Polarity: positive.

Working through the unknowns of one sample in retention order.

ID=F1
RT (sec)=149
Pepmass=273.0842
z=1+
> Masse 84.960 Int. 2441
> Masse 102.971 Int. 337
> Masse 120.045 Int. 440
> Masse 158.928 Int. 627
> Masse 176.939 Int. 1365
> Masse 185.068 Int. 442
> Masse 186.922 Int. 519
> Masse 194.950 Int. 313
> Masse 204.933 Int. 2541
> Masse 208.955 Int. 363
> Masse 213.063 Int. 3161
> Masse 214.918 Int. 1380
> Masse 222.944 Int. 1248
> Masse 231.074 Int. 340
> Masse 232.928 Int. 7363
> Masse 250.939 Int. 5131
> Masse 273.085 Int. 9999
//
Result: The ion is C12H14N2NaO4+. This ion alone may not settle the call. Some main peaks are unassigned, so the spectrum may be mixed.

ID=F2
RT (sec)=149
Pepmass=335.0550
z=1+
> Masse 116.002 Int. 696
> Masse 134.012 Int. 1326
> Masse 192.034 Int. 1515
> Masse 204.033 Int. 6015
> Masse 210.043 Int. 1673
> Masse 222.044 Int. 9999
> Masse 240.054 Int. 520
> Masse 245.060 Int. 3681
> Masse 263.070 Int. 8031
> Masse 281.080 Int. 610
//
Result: Reads as calcium adduct ion (CaC13H15N2O6+). Confidence 0.62.

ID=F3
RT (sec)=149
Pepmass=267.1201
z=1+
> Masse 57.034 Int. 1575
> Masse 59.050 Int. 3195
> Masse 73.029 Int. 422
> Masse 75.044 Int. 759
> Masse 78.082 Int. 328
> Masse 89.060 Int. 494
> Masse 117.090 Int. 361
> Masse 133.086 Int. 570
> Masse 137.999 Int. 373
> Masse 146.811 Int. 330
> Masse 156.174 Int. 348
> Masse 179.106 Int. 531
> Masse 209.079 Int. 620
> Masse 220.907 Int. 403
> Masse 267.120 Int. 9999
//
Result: C12H20NaO5+; most likely C12H20O5 as [M+Na]+. No structure assigned. This ion alone may not settle the call. Confidence 0.76.
Assigned peaks: 267.120 C12H20NaO5+ precursor; 209.079 C9H14NaO4+ (loss of C3H6O); 133.086 C6H13O3+ (loss of C6H7NaO2); 117.090 C6H13O2+ (loss of C6H7NaO3); 89.060 C4H9O2+ (loss of C8H11NaO3); 75.044 C3H7O2+ (loss of C9H13NaO3); 73.029 C3H5O2+ (loss of C9H15NaO3); 59.050 C3H7O+; 57.034 C3H5O+
